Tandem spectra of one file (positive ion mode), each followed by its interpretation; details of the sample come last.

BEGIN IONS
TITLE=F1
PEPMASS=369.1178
91.054 11 C7H7+
117.032 5 C8H5O+
120.079 7
129.102 6
141.016 7
145.028 41 C9H5O2+
147.043 24 C9H7O2+
149.059 6 C9H9O2+
175.039 4 C10H7O3+
177.054 100 C10H9O3+
178.056 7
193.085 4 C11H13O3+
207.065 5 C11H11O4+
END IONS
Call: Likely 4-Feruloylquinic acid, COc1cc(C=CC(=O)OC2C(O)CC(O)(C(=O)O)CC2O)ccc1O or a close isomer (C17H20O9, [M+H]+). Confidence 0.72. It comes off at 174 s.
Ranked candidates for C17H20O9 [M+H]+: 30% 3-O-Feruloylquinic acid, COc1cc(C=CC(=O)OC2CC(O)(C(=O)O)CC(O)C2O)ccc1O | 16% 4-Feruloylquinic acid, COc1cc(C=CC(=O)OC2C(O)CC(O)(C(=O)O)CC2O)ccc1O | 5% Methyl chlorogenate, COC(=O)C1(O)CC(O)C(O)C(OC(=O)C=Cc2ccc(O)c(O)c2)C1 | 49% other

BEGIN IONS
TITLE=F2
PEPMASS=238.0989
117.069 7 C9H9+
125.014 100 C7H6Cl+
126.018 7
126.056 4
127.012 37
128.062 8
144.091 6
149.013 4
151.032 6
152.026 6 C8H7ClN+ (C5H10O lost)
153.070 7
154.075 9
163.030 14 C10H8Cl+ (C3H9NO lost)
165.011 7
179.060 16 C11H12Cl+ (C2H5NO lost)
207.058 6
220.089 11
END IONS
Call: The ion is C13H17ClNO+. Class: Benzene and substituted derivatives. A better scan would help confirm this. Confidence 0.98. It comes off at 167 s.

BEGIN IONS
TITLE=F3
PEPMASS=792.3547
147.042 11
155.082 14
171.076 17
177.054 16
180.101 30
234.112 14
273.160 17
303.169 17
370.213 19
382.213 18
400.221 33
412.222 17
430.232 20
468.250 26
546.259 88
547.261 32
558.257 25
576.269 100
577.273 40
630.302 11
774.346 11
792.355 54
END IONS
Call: Losses from the precursor: C6H10O5 to 630.302, C12H20O10 to 468.250. It comes off at 195 s.

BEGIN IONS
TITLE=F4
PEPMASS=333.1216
197.069 9 C12H9N2O+
289.096 12 C18H13N2O2+ (C2H4O lost)
290.103 4
303.077 9 C18H11N2O3+ (C2H6 lost)
304.081 6
317.092 93 C19H13N2O3+ (CH4 lost)
318.096 24
319.098 5
333.123 100 precursor
END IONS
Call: Likely formula C20H16N2O3 ([M+H]+, ion C20H17N2O3+). Confidence 0.88. It comes off at 189 s.

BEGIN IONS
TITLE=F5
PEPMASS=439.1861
119.048 6 C8H7O+
147.043 100 C9H7O2+
148.046 9
203.117 6 C12H15N2O+
204.101 71 C12H14NO2+
205.104 9
218.117 5 C13H16NO2+
221.128 8 C12H17N2O2+
274.190 6
275.175 24 C16H23N2O2+
276.178 5
292.201 66
293.205 13
END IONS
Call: Likely formula C24H26N2O6 ([M+H]+, ion C24H27N2O6+). A better scan would help confirm this. Confidence 0.70. It comes off at 195 s.

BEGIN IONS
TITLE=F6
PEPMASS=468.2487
145.027 23 C9H5O2+
147.043 50 C9H7O2+
148.046 6
177.054 100 C10H9O3+
178.057 11
204.101 35 C12H14NO2+
205.104 5
233.129 4 C13H17N2O2+
234.112 36 C13H16NO3+
235.115 6
275.174 13 C16H23N2O2+
292.201 31 C16H26N3O2+
293.204 6
304.202 4
305.185 12 C17H25N2O3+
322.212 30
323.214 7
468.249 17 precursor
END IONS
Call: [M+H]+ of C26H33N3O5; a weak lead is COc1cc(C=CC(=O)NCCCCN(CCCN)C(=O)C=Cc2ccc(O)cc2)ccc1O or something close to it. Confidence 0.53. It comes off at 200 s.
Ranked candidates for C26H33N3O5 [M+H]+: 12% COc1cc(C=CC(=O)NCCCCN(CCCN)C(=O)C=Cc2ccc(O)cc2)ccc1O | 11% COc1cc(C=CC(=O)NCCCCNCCCNC(=O)C=Cc2ccc(O)cc2)ccc1O | 10% COc1cc(C=CC(=O)N(CCCCN)CCCNC(=O)C=Cc2ccc(O)cc2)ccc1O | 5% COc1cc(C=CC(=O)NCCCNCCCCNC(=O)C=Cc2ccc(O)cc2)ccc1O | 62% other

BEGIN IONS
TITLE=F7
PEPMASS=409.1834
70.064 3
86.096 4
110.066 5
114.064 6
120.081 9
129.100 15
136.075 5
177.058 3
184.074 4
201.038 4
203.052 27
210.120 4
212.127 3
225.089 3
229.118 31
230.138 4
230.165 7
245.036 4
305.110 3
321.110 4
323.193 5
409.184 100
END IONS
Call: Losses from the precursor: C6H12O6 to 229.118. By mass alone: 120.081 C8H10N+, 86.096 C5H12N+, 70.064 C4H8N+. Possible markers: 120.081 (phenylalanine immonium). It comes off at 163 s.

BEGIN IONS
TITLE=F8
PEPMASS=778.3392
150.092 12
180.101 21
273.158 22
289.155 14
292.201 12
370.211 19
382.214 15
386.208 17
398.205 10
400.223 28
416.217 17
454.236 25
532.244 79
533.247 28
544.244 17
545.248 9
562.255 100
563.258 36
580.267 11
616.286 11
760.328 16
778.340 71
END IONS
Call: Losses from the precursor: H2O to 760.328, C6H10O5 to 616.286. It comes off at 182 s.

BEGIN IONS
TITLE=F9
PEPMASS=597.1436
147.043 8 C9H7O2+
175.038 32 C10H7O3+
176.043 4
181.048 11 C9H9O4+
207.065 100 C11H11O4+
208.067 12
271.058 5 C15H11O5+
END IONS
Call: Best ion formula, uncertain: C26H29O16+. Confidence 0.79. It comes off at 188 s.

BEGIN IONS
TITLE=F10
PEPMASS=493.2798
112.111 3 C7H14N+
119.050 4
120.056 5
129.138 4 C7H17N2+
155.118 19 C8H15N2O+
205.045 7
214.191 7 C11H24N3O+
229.202 18 C11H25N4O+
230.206 3
251.069 17 C16H11O3+
252.074 4
253.085 3 C16H13O3+
265.085 70 C17H13O3+
266.088 11
322.142 7 C20H20NO3+
419.196 5 C25H27N2O4+ (C3H10N2 lost)
450.238 5 C26H32N3O4+ (C2H5N lost)
451.242 3
464.255 11
465.257 5
476.254 4 C28H34N3O4+ (NH3 lost)
493.281 100 precursor
END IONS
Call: [M+H]+ of C28H36N4O4; a weak lead is O=C1C2c3cc(ccc3OC2c2ccc(O)cc2)C2CC(O)=NCCCN1CCCCNCCCN2 or something close to it. Confidence 0.51. It comes off at 172 s.
Ranked candidates for C28H36N4O4 [M+H]+: 35% O=C1C2c3cc(ccc3OC2c2ccc(O)cc2)C2CC(O)=NCCCN1CCCCNCCCN2 | 12% O=C1CC2NCCCNCCCCN(CCCN1)C(=O)C=Cc1ccc(O)c(c1)Oc1ccc2cc1 | 11% O=C1CC2NCCCNCCCCN(CCCN1)C(=O)C1c3c(cccc32)OC1c1ccc(O)cc1 | 6% O=C1CC2NCCCCNCCCN(CCCN1)C(=O)C1c3cc2ccc3OC1c1ccc(O)cc1 | 36% other

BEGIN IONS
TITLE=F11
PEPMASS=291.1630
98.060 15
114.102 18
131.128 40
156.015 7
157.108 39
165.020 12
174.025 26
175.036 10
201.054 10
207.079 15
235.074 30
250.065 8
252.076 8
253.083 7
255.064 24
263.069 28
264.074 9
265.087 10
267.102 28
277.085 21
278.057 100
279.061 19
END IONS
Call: By mass alone: 131.128 C5H15N4+. It comes off at 179 s.

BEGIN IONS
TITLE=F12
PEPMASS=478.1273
200.070 13
203.016 7
228.047 66 C13H10NOS+
229.031 65 C13H9O2S+
230.040 9 C7H8N3O6+
230.061 15
231.032 4
246.056 29 C13H12NO2S+
247.060 7
271.059 36
272.062 9
285.066 5 C15H13N2O2S+
331.074 100 C16H15N2O4S+
332.075 19
333.073 9
357.091 4 C18H17N2O4S+
403.095 14 C19H19N2O6S+ (C2H5NO2 lost)
END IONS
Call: [M+H]+ of C21H23N3O8S; a weak lead is CC1=C(SCC(NC(=O)CCC(N)C(=O)O)C(=O)NCC(=O)O)C(=O)c2ccccc2C1=O or something close to it. Class: Carboxylic acids and derivatives. Confidence 0.52. It comes off at 203 s.
Ranked candidates for C21H23N3O8S [M+H]+: 41% CC1=C(SCC(NC(=O)CCC(N)C(=O)O)C(=O)NCC(=O)O)C(=O)c2ccccc2C1=O | 14% CC1=C(SCC(NC(=O)C(N)CCC(=O)O)C(=O)NCC(=O)O)C(=O)c2ccccc2C1=O | 3% NC(CCC(=O)NC(CSCC1=CC(=O)c2ccccc2C1=O)C(=O)NCC(=O)O)C(=O)O (in silico) | 42% other

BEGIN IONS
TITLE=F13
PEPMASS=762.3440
147.043 22 C9H7O2+
150.091 14 C9H12NO+
180.100 23 C10H14NO2+
204.101 23 C12H14NO2+
273.159 43 C16H21N2O2+
274.163 8
275.174 12 C16H23N2O2+
370.212 33
382.212 27
400.222 44
401.226 11
438.238 23 C25H32N3O4+
516.249 88
517.253 29
528.248 18
546.260 100
547.263 38
564.268 8
600.292 9
726.323 10 C37H48N3O12+ (2 H2O lost)
744.333 14 C37H50N3O13+ (H2O lost)
762.344 55 precursor
END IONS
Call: Best ion formula, uncertain: C37H52N3O14+. Confidence 0.58. It comes off at 191 s.

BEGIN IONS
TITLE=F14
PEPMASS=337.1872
119.049 12 C8H7O+
147.043 19 C9H7O2+
175.039 60 C10H7O3+
176.042 8
207.065 100 C11H11O4+
208.068 11
337.187 9 precursor
END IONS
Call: [M+H]+ of C16H24N4O4; best candidate, uncertain: Sinapoylagmatine, COc1cc(C=CC(=O)NCCCCN=C(N)N)cc(OC)c1O. Class: Cinnamic acids and derivatives. Confidence 0.66. It comes off at 167 s.
Ranked candidates for C16H24N4O4 [M+H]+: 66% Sinapoylagmatine, COc1cc(C=CC(=O)NCCCCN=C(N)N)cc(OC)c1O | 34% other

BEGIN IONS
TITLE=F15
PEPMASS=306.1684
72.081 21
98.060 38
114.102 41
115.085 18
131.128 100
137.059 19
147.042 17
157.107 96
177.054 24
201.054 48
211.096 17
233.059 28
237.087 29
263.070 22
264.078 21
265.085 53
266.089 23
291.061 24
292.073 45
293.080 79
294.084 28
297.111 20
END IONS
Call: By mass alone: 131.128 C5H15N4+, 115.085 C5H11N2O+, 98.060 C5H8NO+, 72.081 C4H10N+. It comes off at 182 s.

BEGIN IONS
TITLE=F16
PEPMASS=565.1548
177.053 30 C10H9O3+
295.059 23 C17H11O5+
307.060 22 C18H11O5+
325.071 52 C18H13O6+
337.070 47 C19H13O6+
349.070 40
355.081 23 C19H15O7+
379.081 100
380.085 24
391.082 58
397.092 27 C21H17O8+
409.091 81
410.095 23
421.092 22 C23H17O8+
427.102 56 C22H19O9+
433.092 30 C24H17O8+
469.113 21 C24H21O10+ (C2H8O4 lost)
481.112 22 C25H21O10+ (CH8O4 lost)
493.113 25 C26H21O10+ (H8O4 lost)
499.124 19 C25H23O11+ (CH6O3 lost)
511.123 45 C26H23O11+ (3 H2O lost)
529.133 26 C26H25O12+ (2 H2O lost)
END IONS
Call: The ion is C26H29O14+. Class: Flavonoids. Confidence 1.00. It comes off at 180 s.

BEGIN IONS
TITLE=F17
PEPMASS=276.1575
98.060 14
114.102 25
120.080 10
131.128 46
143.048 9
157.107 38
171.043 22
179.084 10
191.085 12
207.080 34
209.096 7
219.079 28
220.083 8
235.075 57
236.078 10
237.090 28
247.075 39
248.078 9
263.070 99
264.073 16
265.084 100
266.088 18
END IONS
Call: By mass alone: 131.128 C5H15N4+, 120.080 C8H10N+, 98.060 C5H8NO+. It comes off at 179 s.

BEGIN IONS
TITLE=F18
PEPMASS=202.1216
131.072 4
145.087 16 C10H11N+•
146.094 8 C10H12N+ (C3H4O lost)
159.066 6
173.082 5
174.090 100 C11H12NO+ (C2H4 lost)
175.093 12
202.121 17 precursor
END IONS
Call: [M+H]+ of C13H15NO; best candidate, uncertain: 6-ethoxy-2,4-dimethylquinoline, CCOc1ccc2nc(C)cc(C)c2c1. Class: Quinolines and derivatives. Confidence 0.68. It comes off at 193 s.
Ranked candidates for C13H15NO [M+H]+: 68% 6-ethoxy-2,4-dimethylquinoline, CCOc1ccc2nc(C)cc(C)c2c1 | 32% other

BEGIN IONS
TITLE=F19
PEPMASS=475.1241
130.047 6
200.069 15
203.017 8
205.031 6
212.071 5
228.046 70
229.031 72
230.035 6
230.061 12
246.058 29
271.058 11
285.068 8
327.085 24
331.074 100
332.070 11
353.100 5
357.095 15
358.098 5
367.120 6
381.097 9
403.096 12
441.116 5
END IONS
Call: Best ion formula, uncertain: C23H23O11+. A better scan would help confirm this. It comes off at 204 s.

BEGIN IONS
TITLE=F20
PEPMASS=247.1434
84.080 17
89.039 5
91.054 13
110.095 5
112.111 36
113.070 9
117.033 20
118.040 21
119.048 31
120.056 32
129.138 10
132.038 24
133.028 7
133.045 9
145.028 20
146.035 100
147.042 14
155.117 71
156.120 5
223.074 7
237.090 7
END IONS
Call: Ranked ion formulas (unconfirmed): C14H19N2O2+ (score 0.53, explains 78%). Assuming C14H19N2O2+: assigned ions: 155.117 C8H15N2O+, 145.028 C9H5O2+, 133.028 C8H5O2+, 119.048 C8H7O+, 117.033 C8H5O+, 113.070 C5H9N2O+, 112.111 C7H14N+, 110.095 C7H12N+, 91.054 C7H7+, 89.039 C7H5+, 84.080 C5H10N+. It comes off at 177 s.

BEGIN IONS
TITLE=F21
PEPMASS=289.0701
107.048 14 C7H7O+
121.028 7 C7H5O2+
141.069 5 C11H9+
147.045 6
149.022 51 C8H5O3+
150.027 5
153.019 17
169.065 5
182.085 5
197.060 6 C13H9O2+ (C2H4O4 lost)
208.098 9
209.106 9
215.069 100 C13H11O3+ (C2H2O3 lost)
216.073 14
243.063 22 C14H11O4+ (CH2O2 lost)
251.116 7
269.127 22
271.059 26 C15H11O5+ (H2O lost)
272.065 5
END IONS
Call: [M+H]+ of C15H12O6; a weak lead is Dihydrokaempferol, O=C1c2c(O)cc(O)cc2OC(c2ccc(O)cc2)C1O or something close to it. Confidence 0.68. It comes off at 159 s.

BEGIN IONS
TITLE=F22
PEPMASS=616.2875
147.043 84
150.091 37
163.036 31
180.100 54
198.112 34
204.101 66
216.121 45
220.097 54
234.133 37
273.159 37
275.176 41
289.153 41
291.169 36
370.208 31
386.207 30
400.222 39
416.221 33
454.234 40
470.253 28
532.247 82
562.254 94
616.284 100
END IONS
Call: Losses from the precursor: 3 H2O to 562.254, C6H10O5 to 454.234. Ranked ion formulas (unconfirmed): C29H47NO11P+ (score 0.76, explains 96%). Top candidate: [M+H]+ of C29H46NO11P. Assuming C29H47NO11P+: assigned ions: 562.254 C29H41NO8P+, 532.247 C28H39NO7P+, 470.253 C27H36NO6+, 454.234 C23H37NO6P+, 416.221 C27H30NO3+, 291.169 C14H28O4P+, 289.153 C14H26O4P+, 273.159 C14H26O3P+, 234.133 C10H20NO5+, 220.097 C12H14NO3+, 216.121 C10H18NO4+, 204.101 C12H14NO2+, 198.112 C10H16NO3+, 180.100 C10H14NO2+, 150.091 C9H12NO+, 147.043 C9H7O2+. It comes off at 184 s.

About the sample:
Sample origin: Mus musculus
Acquired on: maXis
Study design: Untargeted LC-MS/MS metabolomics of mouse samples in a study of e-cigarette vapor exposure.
Extract: methanol
Method: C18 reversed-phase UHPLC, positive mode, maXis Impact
Title: SEED - - E-cig
Repository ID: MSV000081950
